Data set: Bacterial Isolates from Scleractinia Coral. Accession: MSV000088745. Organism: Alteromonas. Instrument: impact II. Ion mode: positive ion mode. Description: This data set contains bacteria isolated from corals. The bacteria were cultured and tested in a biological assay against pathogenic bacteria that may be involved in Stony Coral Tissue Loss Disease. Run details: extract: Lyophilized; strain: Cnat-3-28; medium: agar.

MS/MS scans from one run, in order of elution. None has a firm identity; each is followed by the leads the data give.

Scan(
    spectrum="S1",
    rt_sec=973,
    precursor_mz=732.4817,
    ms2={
    81.0692: (12, "C6H9+"),
    95.0853: (21, "C7H11+"),
    97.1013: (12, "C7H13+"),
    109.1015: (13, "C8H13+"),
    123.1169: (9, "C9H15+"),
    135.1174: 6,
    165.1275: (33, "C11H17O+"),
    184.0733: (24, "C5H15NO4P+"),
    261.2212: (33, "C18H29O+"),
    289.2162: (100, "C19H29O2+"),
    307.2267: (92, "C19H31O3+"),
    345.2426: (21, "C22H33O3+"),
    573.4501: (31, "C36H61O5+"),
    575.5012: (17, "C37H67O4+"),
    591.4614: (32, "C36H63O6+"),
    714.4677: (70, "C38H69NO9P+ (loss of H2O)"),
    730.5353: 18,
    732.4779: (74, "C38H71NO10P+ (precursor)")
}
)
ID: Ion formula probably C38H71NO10P+.

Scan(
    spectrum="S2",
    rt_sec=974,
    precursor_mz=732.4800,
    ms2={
    81.0693: (11, "C6H9+"),
    95.0849: (19, "C7H11+"),
    99.0802: (14, "C6H11O+"),
    109.1009: (10, "C8H13+"),
    165.1267: (34, "C11H17O+"),
    184.0729: (22, "C5H15NO4P+"),
    251.1636: (12, "C15H23O3+"),
    261.2210: (30, "C18H29O+"),
    289.2157: (100, "C19H29O2+"),
    307.2261: (84, "C19H31O3+"),
    345.2421: (18, "C22H33O3+"),
    363.2534: (10, "C22H35O4+"),
    573.4498: (33, "C36H61O5+"),
    575.5033: (12, "C37H67O4+"),
    591.4597: (36, "C36H63O6+"),
    714.4669: (67, "C38H69NO9P+ (loss of H2O)"),
    730.5354: 18,
    732.4783: (80, "C38H71NO10P+ (precursor)")
}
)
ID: Ion formula probably C38H71NO10P+.

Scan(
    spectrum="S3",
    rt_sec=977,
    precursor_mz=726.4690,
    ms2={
    83.0846: (12, "C6H11+"),
    95.0855: (11, "C7H11+"),
    99.0804: (5, "C6H11O+"),
    121.1010: 14,
    135.1171: 9,
    165.1270: (10, "C11H17O+"),
    191.1425: (15, "C13H19O+"),
    218.1550: (9, "C14H20NO+"),
    289.2160: (85, "C19H29O2+"),
    345.2418: (33, "C22H33O3+"),
    585.4504: (59, "C37H61O5+"),
    726.4677: (100, "C39H69NO9P+ (precursor)")
}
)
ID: Likely the lipid PE 34:5;O (C39H68NO9P, [M+H]+).

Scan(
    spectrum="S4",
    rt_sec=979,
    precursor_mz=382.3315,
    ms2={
    69.0700: 2,
    81.0695: 4,
    86.0962: (100, "C5H12N+"),
    95.0852: (5, "C7H11+"),
    109.1012: 2,
    132.1017: (91, "C6H14NO2+"),
    336.3257: (4, "C22H42NO+ (loss of CH2O2)"),
    382.3317: (12, "C23H44NO3+ (precursor)")
}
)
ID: Likely formula C23H43NO3 ([M+H]+, ion C23H44NO3+). Likely class: Carboxylic acids and derivatives.

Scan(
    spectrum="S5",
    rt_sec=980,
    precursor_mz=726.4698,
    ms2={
    83.0853: (10, "C6H11+"),
    95.0854: (7, "C7H11+"),
    99.0806: (7, "C6H11O+"),
    109.1010: (8, "C8H13+"),
    121.1010: 11,
    135.1166: 9,
    139.1111: (7, "C9H15O+"),
    165.1273: (14, "C11H17O+"),
    191.1432: (13, "C13H19O+"),
    205.1948: (6, "C15H25+"),
    261.2210: (11, "C18H29O+"),
    266.2475: (12, "C17H32NO+"),
    289.2156: (100, "C19H29O2+"),
    297.2418: (9, "C18H33O3+"),
    327.2327: (7, "C22H31O2+"),
    345.2422: (41, "C22H33O3+"),
    585.4495: (66, "C37H61O5+"),
    726.4685: (93, "C39H69NO9P+ (precursor)")
}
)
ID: Likely the lipid PE 34:5;O (C39H68NO9P, [M+H]+).

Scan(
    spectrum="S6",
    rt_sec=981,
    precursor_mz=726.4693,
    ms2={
    83.0851: (9, "C6H11+"),
    95.0853: (7, "C7H11+"),
    99.0801: (7, "C6H11O+"),
    109.1008: (7, "C8H13+"),
    121.1012: 10,
    135.1166: 8,
    139.1113: (6, "C9H15O+"),
    165.1270: (14, "C11H17O+"),
    191.1432: (14, "C13H19O+"),
    205.1946: (7, "C15H25+"),
    261.2209: (11, "C18H29O+"),
    266.2478: (12, "C17H32NO+"),
    289.2159: (100, "C19H29O2+"),
    297.2416: (10, "C18H33O3+"),
    327.2319: (7, "C22H31O2+"),
    345.2423: (45, "C22H33O3+"),
    585.4505: (74, "C37H61O5+"),
    726.4693: (91, "C39H69NO9P+ (precursor)")
}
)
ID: Likely the lipid PE 34:5;O (C39H68NO9P, [M+H]+).

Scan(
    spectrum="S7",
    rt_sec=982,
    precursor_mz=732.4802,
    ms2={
    95.0854: (15, "C7H11+"),
    99.0803: (9, "C6H11O+"),
    109.1009: (8, "C8H13+"),
    165.1271: (30, "C11H17O+"),
    191.1427: (9, "C13H19O+"),
    211.2054: (8, "C14H27O+"),
    251.1640: (10, "C15H23O3+"),
    254.2475: (12, "C16H32NO+"),
    261.2209: (32, "C18H29O+"),
    285.2424: (14, "C17H33O3+"),
    289.2161: (100, "C19H29O2+"),
    307.2266: (89, "C19H31O3+"),
    345.2422: (23, "C22H33O3+"),
    363.2527: (11, "C22H35O4+"),
    573.4510: (34, "C36H61O5+"),
    591.4617: (33, "C36H63O6+"),
    714.4692: (53, "C38H69NO9P+ (loss of H2O)"),
    732.4800: (49, "C38H71NO10P+ (precursor)")
}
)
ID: Tentatively the lipid PS 32:2 (C38H70NO10P, [M+H]+).

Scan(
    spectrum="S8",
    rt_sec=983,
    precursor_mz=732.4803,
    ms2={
    95.0852: (12, "C7H11+"),
    99.0806: (10, "C6H11O+"),
    109.1012: (8, "C8H13+"),
    165.1272: (30, "C11H17O+"),
    181.1584: (9, "C12H21O+"),
    191.1429: (9, "C13H19O+"),
    251.1641: (8, "C15H23O3+"),
    254.2478: (12, "C16H32NO+"),
    261.2212: (32, "C18H29O+"),
    285.2424: (15, "C17H33O3+"),
    289.2161: (100, "C19H29O2+"),
    307.2265: (88, "C19H31O3+"),
    345.2425: (22, "C22H33O3+"),
    363.2532: (11, "C22H35O4+"),
    573.4514: (43, "C36H61O5+"),
    591.4619: (41, "C36H63O6+"),
    714.4695: (71, "C38H69NO9P+ (loss of H2O)"),
    732.4801: (68, "C38H71NO10P+ (precursor)")
}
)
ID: Tentatively the lipid PS 32:2 (C38H70NO10P, [M+H]+).

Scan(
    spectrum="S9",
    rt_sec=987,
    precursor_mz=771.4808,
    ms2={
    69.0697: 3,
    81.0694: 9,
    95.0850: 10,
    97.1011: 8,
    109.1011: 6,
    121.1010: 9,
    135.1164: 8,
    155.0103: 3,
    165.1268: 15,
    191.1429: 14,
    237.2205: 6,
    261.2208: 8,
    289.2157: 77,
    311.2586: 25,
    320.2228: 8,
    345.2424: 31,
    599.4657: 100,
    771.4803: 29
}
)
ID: Small ions: 109.1011 C8H13+, 97.1011 C7H13+, 95.0850 C7H11+, 81.0694 C6H9+.

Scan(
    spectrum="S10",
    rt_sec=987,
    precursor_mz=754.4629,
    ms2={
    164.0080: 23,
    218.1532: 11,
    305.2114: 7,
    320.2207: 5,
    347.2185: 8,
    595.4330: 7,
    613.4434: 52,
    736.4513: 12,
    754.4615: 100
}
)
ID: Precursor loses H2O to 736.4513, C2H8NO4P to 613.4434. Candidate ion formulas, none certain: C38H70NNaO10P+ (score 0.28, explains 100%).

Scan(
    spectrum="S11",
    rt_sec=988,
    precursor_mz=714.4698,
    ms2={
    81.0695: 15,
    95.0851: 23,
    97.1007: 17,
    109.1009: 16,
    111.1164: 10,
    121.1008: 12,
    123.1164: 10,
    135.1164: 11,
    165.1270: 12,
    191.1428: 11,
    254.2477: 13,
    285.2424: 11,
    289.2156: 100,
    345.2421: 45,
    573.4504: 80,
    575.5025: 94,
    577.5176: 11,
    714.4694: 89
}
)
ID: Precursor loses C2H8NO4P to 573.4504. Small ions: 123.1164 C9H15+, 111.1164 C8H15+, 109.1009 C8H13+, 97.1007 C7H13+, 95.0851 C7H11+, 81.0695 C6H9+. Candidate ion formulas, none certain: C38H69NO9P+ (score 0.26, explains 100%).

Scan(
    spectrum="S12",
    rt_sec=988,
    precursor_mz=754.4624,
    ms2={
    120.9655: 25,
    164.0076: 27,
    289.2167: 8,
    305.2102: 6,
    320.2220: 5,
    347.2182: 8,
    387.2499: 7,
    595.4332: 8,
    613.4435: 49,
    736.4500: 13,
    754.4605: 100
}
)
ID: Precursor loses H2O to 736.4500, C2H8NO4P to 613.4435.

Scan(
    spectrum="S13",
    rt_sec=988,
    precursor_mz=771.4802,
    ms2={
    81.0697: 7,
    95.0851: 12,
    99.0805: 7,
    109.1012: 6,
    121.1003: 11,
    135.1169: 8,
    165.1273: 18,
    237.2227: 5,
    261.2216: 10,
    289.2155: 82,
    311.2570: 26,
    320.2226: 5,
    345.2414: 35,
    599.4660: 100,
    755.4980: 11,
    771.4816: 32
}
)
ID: Small ions: 109.1012 C8H13+, 95.0851 C7H11+, 81.0697 C6H9+.

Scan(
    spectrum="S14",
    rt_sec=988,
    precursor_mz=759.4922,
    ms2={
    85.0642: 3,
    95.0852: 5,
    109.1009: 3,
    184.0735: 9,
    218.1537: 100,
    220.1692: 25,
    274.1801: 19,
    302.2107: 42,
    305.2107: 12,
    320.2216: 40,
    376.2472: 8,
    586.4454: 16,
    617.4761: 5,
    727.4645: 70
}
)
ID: Precursor loses CH4O to 727.4645. Small ions: 95.0852 C7H11+.

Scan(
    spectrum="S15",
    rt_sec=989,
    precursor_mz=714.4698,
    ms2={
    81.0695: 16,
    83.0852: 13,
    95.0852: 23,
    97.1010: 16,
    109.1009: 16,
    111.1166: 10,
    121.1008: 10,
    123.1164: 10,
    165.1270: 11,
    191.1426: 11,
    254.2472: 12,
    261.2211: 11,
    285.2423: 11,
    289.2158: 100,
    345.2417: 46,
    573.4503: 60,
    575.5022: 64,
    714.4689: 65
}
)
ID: Precursor loses C2H8NO4P to 573.4503. Small ions: 123.1164 C9H15+, 111.1166 C8H15+, 109.1009 C8H13+, 97.1010 C7H13+, 95.0852 C7H11+, 83.0852 C6H11+, 81.0695 C6H9+. Candidate ion formulas, none certain: C38H69NO9P+ (score 0.26, explains 100%).

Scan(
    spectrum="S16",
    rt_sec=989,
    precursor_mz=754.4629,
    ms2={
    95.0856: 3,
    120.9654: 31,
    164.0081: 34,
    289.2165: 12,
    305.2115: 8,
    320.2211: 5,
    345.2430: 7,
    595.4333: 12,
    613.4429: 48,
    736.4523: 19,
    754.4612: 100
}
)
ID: Precursor loses H2O to 736.4523, C2H8NO4P to 613.4429. Small ions: 95.0856 C7H11+.

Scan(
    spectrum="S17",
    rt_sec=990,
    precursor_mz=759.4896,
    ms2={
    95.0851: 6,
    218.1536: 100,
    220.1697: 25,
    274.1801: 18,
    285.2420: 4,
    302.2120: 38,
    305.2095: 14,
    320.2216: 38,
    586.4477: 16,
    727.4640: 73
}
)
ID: Precursor loses CH4O to 727.4640. Small ions: 95.0851 C7H11+.

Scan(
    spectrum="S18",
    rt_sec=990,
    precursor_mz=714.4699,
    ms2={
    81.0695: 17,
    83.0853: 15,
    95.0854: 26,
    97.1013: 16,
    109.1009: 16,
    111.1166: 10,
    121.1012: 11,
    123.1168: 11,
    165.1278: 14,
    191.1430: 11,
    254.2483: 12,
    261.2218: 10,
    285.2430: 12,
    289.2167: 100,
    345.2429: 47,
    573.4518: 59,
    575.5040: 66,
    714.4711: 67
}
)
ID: Precursor loses C2H8NO4P to 573.4518. Small ions: 165.1278 C11H17O+, 123.1168 C9H15+, 111.1166 C8H15+, 109.1009 C8H13+, 97.1013 C7H13+, 95.0854 C7H11+, 83.0853 C6H11+, 81.0695 C6H9+. Candidate ion formulas, none certain: C38H69NO9P+ (score 0.25, explains 100%).

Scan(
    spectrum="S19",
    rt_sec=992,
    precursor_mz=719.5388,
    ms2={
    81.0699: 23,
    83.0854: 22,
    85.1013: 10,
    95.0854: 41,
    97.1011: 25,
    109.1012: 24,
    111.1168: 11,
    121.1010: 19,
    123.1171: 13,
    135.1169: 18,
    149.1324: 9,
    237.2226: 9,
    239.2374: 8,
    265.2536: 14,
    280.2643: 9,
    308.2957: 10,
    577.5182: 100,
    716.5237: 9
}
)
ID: Small ions: 149.1324 C11H17+, 123.1171 C9H15+, 111.1168 C8H15+, 109.1012 C8H13+, 97.1011 C7H13+, 95.0854 C7H11+, 85.1013 C6H13+, 83.0854 C6H11+, 81.0699 C6H9+.

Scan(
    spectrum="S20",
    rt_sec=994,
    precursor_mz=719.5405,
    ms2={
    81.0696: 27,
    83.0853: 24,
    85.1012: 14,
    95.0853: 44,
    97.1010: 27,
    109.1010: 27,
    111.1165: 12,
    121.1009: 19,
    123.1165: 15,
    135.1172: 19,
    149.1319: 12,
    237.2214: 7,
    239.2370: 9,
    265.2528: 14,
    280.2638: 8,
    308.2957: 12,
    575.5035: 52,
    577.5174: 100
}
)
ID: Likely the lipid PE 34:1 (C39H76NO8P, [M+H]+). The selected precursor is its M+1 isotope peak.

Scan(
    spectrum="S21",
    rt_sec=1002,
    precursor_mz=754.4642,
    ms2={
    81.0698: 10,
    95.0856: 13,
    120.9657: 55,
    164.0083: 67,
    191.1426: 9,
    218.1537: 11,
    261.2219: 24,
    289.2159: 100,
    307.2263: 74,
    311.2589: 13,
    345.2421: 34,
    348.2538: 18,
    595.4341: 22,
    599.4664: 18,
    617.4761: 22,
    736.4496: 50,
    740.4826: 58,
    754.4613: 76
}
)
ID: Precursor loses H2O to 736.4496. Small ions: 95.0856 C7H11+, 81.0698 C6H9+. Candidate ion formulas, none certain: C42H64N3O9+ (score 0.15, explains 85%).

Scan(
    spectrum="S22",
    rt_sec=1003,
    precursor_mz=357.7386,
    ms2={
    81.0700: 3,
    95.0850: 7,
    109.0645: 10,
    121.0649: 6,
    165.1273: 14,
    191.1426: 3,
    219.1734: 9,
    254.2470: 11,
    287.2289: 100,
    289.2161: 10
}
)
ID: Small ions: 121.0649 C8H9O+, 95.0850 C7H11+.

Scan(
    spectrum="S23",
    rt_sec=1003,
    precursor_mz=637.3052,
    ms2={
    83.0484: (8, "C5H7O+"),
    133.1009: (3, "C10H13+"),
    147.1168: (24, "C11H15+"),
    163.0160: (4, "C5H8O4P+"),
    239.0463: (12, "C11H12O4P+"),
    337.0235: 73,
    393.0860: (49, "C15H23O8P2+"),
    525.1804: (18, "C25H35O8P2+"),
    581.2415: (25, "C29H43O8P2+ (loss of C4H8)"),
    637.3040: (100, "C33H51O8P2+ (precursor)")
}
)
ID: [M+H]+ of C33H50O8P2; best candidate, uncertain: CC(C)(C)c1ccc(OP2(=O)OCC3(CO2)COP(=O)(Oc2ccc(C(C)(C)C)cc2C(C)(C)C)OC3)c(C(C)(C)C)c1.
Ranked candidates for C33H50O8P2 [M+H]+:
CC(C)(C)c1ccc(OP2(=O)OCC3(CO2)COP(=O)(Oc2ccc(C(C)(C)C)cc2C(C)(C)C)OC3)c(C(C)(C)C)c1 0.63
other 0.37

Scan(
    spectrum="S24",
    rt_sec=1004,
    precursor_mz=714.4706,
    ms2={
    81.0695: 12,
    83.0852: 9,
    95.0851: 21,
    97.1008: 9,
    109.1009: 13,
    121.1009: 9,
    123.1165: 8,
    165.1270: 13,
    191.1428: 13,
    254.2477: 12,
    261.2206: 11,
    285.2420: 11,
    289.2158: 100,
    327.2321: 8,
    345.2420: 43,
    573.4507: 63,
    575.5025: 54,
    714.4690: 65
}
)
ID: Precursor loses C2H8NO4P to 573.4507. Small ions: 123.1165 C9H15+, 109.1009 C8H13+, 97.1008 C7H13+, 95.0851 C7H11+, 83.0852 C6H11+, 81.0695 C6H9+. Candidate ion formulas, none certain: C38H69NO9P+ (score 0.25, explains 100%).

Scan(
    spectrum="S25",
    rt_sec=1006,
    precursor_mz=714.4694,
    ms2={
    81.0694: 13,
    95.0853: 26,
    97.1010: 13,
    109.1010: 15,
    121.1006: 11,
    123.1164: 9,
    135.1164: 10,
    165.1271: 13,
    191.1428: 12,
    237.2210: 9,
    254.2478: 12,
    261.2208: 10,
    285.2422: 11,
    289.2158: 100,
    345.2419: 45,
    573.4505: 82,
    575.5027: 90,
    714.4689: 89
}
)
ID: Precursor loses C2H8NO4P to 573.4505. Small ions: 123.1164 C9H15+, 109.1010 C8H13+, 97.1010 C7H13+, 95.0853 C7H11+, 81.0694 C6H9+. Candidate ion formulas, none certain: C38H69NO9P+ (score 0.24, explains 100%).
